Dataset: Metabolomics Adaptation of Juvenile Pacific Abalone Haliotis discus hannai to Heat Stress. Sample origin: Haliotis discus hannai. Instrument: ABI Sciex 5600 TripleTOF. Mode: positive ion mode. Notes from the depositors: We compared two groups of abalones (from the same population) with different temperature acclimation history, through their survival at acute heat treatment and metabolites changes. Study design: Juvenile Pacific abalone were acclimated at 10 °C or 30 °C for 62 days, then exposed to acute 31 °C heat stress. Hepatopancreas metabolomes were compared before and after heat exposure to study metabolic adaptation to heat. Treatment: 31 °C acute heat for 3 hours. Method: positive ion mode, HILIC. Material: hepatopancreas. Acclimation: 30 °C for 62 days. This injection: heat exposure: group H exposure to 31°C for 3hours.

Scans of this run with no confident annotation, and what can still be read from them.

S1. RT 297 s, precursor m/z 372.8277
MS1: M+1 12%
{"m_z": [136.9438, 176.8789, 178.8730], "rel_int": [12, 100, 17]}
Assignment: Likely inorganic or metal-containing ion. Estimated probability 0.80.

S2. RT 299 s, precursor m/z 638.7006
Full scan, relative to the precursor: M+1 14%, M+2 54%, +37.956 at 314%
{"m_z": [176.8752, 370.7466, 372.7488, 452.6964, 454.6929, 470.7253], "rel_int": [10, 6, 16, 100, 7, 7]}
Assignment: Likely inorganic or metal-containing ion. Estimated probability 0.80.

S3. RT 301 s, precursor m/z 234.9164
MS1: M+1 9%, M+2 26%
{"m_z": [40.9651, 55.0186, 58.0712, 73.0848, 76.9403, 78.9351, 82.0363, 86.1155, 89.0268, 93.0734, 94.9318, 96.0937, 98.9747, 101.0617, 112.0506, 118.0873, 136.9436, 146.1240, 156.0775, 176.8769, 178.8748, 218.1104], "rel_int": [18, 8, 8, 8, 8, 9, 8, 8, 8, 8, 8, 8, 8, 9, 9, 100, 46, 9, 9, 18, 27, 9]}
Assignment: No confident match or formula.

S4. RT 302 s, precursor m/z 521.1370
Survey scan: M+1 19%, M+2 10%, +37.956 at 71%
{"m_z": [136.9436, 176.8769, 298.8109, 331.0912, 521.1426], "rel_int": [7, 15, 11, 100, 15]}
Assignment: Tentative formulas, best first: C15H31N4O12P2+ (48% of fragment height).

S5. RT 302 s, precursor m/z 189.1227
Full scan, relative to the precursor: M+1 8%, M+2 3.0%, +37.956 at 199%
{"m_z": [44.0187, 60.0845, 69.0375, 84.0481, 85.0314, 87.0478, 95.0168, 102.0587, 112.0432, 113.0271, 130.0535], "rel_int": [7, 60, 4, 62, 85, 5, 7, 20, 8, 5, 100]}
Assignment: Composition C8H17N2O3+; not identified further. This ion alone may not settle the call. Some main peaks are unassigned, so the spectrum may be mixed.

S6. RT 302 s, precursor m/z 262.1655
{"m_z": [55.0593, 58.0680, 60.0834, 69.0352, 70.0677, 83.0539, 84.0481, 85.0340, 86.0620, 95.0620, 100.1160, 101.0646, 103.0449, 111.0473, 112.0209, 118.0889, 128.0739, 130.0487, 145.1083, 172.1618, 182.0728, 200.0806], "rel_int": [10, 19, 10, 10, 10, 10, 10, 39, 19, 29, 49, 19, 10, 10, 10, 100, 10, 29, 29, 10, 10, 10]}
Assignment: Losses from the precursor: C6H10O5 to 100.1160. Fragments with one fitting formula: 145.1083 C5H13N4O+, 95.0620 C5H7N2+, 86.0620 C4H8NO+, 69.0352 C4H5O+.

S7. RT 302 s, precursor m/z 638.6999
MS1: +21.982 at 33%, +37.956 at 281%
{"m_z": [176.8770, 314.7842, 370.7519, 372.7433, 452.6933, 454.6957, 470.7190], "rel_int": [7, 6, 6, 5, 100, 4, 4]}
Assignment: Likely inorganic or metal-containing ion. Estimated probability 0.80.

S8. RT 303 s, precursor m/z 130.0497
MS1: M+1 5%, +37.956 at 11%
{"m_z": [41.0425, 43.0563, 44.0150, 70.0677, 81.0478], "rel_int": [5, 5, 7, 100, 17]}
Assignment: Tentative composition C5H8NO3+. Some main peaks are unassigned, so the spectrum may be mixed.

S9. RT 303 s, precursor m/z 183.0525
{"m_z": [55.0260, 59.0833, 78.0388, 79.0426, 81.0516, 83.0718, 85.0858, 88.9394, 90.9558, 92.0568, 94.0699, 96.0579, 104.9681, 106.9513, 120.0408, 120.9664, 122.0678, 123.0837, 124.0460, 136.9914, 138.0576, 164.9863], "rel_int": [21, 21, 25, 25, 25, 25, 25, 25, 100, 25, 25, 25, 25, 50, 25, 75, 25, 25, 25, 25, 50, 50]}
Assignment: Composition C6H12KN2O2+; not identified further. This ion alone may not settle the call. Some main peaks are unassigned, so the spectrum may be mixed.

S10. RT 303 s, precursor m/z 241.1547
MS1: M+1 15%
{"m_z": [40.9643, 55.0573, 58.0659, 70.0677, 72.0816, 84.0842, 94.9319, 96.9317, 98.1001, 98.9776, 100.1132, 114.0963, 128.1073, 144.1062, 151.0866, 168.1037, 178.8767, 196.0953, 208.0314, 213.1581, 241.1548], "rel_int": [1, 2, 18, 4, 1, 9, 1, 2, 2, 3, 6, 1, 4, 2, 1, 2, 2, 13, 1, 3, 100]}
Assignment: Composition C12H21N2O3+; not identified further. This ion alone may not settle the call.

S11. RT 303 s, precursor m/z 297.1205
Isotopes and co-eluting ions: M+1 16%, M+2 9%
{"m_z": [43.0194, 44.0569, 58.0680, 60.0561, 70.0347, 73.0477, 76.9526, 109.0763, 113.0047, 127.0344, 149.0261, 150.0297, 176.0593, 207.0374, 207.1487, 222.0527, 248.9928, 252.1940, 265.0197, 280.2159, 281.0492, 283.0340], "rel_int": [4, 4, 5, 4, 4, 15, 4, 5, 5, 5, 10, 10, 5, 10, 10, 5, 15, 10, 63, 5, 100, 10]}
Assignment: Composition C12H22KN2O4+; not identified further. This ion alone may not settle the call. Some main peaks are unassigned, so the spectrum may be mixed.

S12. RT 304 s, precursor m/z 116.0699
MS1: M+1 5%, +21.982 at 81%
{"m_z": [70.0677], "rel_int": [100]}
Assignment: Composition C5H10NO2+; not identified further.

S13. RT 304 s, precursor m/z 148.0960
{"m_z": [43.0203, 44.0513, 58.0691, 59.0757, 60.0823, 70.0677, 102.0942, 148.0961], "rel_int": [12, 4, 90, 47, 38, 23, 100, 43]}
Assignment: Tentative composition C6H14NO3+. The call may need more than this one scan.

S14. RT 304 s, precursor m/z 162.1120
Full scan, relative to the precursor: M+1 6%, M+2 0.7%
{"m_z": [43.0212, 44.0513, 45.0606, 57.0360, 58.0669, 59.0757, 60.0823, 61.0304, 71.0154, 102.0956, 148.0961, 162.1127], "rel_int": [27, 9, 4, 21, 100, 39, 78, 76, 14, 31, 9, 56], "ion": ["", "C2H6N+ (C5H10O3 lost)", "", "", "C3H8N+ (C4H8O3 lost)", "", "C3H10N+ (C4H6O3 lost)", "C2H5O2+ (C5H11NO lost)", "", "", "", "precursor"]}
Assignment: Tentative composition C7H16NO3+. The call may need more than this one scan. Estimated probability 0.70.
Possible structures (probability): (2-hydroxy-3-methoxy-3-oxopropyl)-trimethylazanium, COC(=O)C(O)C[N+](C)(C)C as [M]+ 0.34; (2-carboxy-2-methoxyethyl)-trimethylazanium, COC(C[N+](C)(C)C)C(=O)[O-] as [M]+ 0.12; Carnitine, C[N+](C)(C)CC(O)CC(=O)O as [M]+ 0.03; not listed 0.51

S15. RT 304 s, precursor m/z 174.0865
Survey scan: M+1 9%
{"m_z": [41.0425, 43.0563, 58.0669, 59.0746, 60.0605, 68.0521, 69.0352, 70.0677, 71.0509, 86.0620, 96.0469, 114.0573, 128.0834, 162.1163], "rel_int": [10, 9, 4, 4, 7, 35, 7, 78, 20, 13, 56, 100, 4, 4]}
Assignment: No confident match or formula.

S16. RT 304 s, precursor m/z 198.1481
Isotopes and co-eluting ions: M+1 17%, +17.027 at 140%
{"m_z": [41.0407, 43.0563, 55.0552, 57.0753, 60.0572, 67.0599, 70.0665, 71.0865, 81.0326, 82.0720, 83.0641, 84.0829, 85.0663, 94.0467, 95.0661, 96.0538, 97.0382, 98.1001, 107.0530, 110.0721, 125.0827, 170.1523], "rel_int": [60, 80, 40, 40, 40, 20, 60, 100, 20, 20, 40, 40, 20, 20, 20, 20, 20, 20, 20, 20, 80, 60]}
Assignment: Tentative composition C11H20NO2+. Some main peaks are unassigned, so the spectrum may be mixed.

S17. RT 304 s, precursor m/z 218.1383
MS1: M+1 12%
{"m_z": [43.0203, 57.0350, 58.0658, 60.0823, 61.0315, 71.0509, 81.0352, 99.0461, 117.0558, 158.1190, 159.0658], "rel_int": [48, 17, 8, 15, 5, 28, 16, 100, 50, 10, 21], "ion": ["", "C3H5O+ (C7H15NO3 lost)", "C3H8N+ (C7H12O4 lost)", "C3H10N+ (C7H10O4 lost)", "", "C4H7O+ (C6H13NO3 lost)", "C5H5O+ (C5H15NO3 lost)", "C5H7O2+ (C5H13NO2 lost)", "C5H9O3+ (C5H11NO lost)", "C8H16NO2+ (C2H4O2 lost)", "C7H11O4+ (C3H9N lost)"]}
Assignment: C10H20NO4+; most likely C10H20NO4 as [M]+. No structure assigned. Estimated probability 0.70.
Possible structures for C10H19NO4 [M]+ (probability): [(3S)-3-acetyloxy-4-carboxybutyl]-trimethylazanium, CC(=O)OC(CC[N+](C)(C)C)CC(=O)[O-] 0.10; not listed 0.90

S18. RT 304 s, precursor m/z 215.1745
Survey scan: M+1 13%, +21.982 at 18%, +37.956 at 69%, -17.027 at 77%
{"m_z": [43.0572, 57.0721, 58.0669, 70.0665, 71.0865, 82.0656, 83.0501, 88.1130, 100.0781, 111.0473, 114.0933, 128.0691, 170.1542, 198.1472], "rel_int": [36, 8, 5, 4, 55, 5, 4, 9, 32, 14, 18, 4, 100, 10], "ion": ["", "", "C3H8N+ (C8H15NO2 lost)", "C4H8N+ (C7H15NO2 lost)", "C5H11+ (C6H12N2O2 lost)", "C5H8N+ (C6H15NO2 lost)", "C5H7O+ (C6H16N2O lost)", "C5H14N+ (C6H9NO2 lost)", "C5H10NO+ (C6H13NO lost)", "", "C6H12NO+ (C5H11NO lost)", "", "C10H20NO+ (CH3NO lost)", ""]}
Assignment: [M+H]+ of C11H22N2O2; a weak lead is N'-pentylhexanediamide, CCCCCNC(=O)CCCCC(N)=O or something close to it. Estimated probability 0.52.
Possible structures for C11H22N2O2 [M+H]+ (probability): N'-pentylhexanediamide, CCCCCNC(=O)CCCCC(N)=O 0.49; not listed 0.51

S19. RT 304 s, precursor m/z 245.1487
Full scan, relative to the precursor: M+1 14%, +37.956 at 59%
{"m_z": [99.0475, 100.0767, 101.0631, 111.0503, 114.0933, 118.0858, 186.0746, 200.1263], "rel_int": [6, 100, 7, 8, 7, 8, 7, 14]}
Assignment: Fragments with one fitting formula: 118.0858 C5H12NO2+. Tentative formulas, best first: C11H21N2O4+ (48% of fragment height).

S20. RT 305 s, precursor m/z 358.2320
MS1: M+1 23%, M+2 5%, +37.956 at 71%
{"m_z": [83.0846, 84.0829, 86.0673, 100.1146, 114.0543, 126.0905, 128.0691, 130.0551, 131.1182, 137.1066, 157.0394, 168.1456, 182.1543, 189.1272, 196.1327, 210.1487, 213.1601, 214.1461, 227.1703, 231.1782, 308.1896, 323.1995], "rel_int": [10, 20, 10, 20, 36, 10, 10, 15, 10, 10, 10, 10, 10, 10, 100, 28, 25, 25, 15, 10, 25, 25], "ion": ["C6H11+", "C5H10N+", "", "", "", "", "", "", "C6H15N2O+", "", "C9H5N2O+", "", "C11H20NO+ (C6H12N2O4 lost)", "", "C6H18N3O4+ (C11H14O lost)", "C12H20NO2+ (C5H12N2O3 lost)", "C11H21N2O2+ (C6H11NO3 lost)", "C11H20NO3+ (C6H12N2O2 lost)", "", "C16H23O+ (CH9N3O4 lost)", "", "C17H27N2O4+ (H2O + NH3 lost)"]}
Assignment: C17H32N3O5+; most likely C17H31N3O5 as [M+H]+. No structure assigned. A better scan would help confirm this. Estimated probability 0.88.

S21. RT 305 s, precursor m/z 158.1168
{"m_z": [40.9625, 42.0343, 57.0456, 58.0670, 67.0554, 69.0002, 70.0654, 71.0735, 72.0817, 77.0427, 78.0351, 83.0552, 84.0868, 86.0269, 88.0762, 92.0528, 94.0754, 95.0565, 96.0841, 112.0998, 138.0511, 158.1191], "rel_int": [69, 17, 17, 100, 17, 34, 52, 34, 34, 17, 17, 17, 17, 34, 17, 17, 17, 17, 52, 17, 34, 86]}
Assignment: Tentative composition C8H16NO2+. Some main peaks are unassigned, so the spectrum may be mixed.

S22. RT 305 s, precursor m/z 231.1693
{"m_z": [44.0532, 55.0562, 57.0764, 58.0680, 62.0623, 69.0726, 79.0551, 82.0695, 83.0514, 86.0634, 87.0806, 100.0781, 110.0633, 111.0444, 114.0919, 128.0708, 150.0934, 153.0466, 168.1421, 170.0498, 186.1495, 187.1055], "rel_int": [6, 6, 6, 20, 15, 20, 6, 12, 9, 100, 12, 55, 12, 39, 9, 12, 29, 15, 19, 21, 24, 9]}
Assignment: Losses from the precursor: CH3NO to 186.1495.
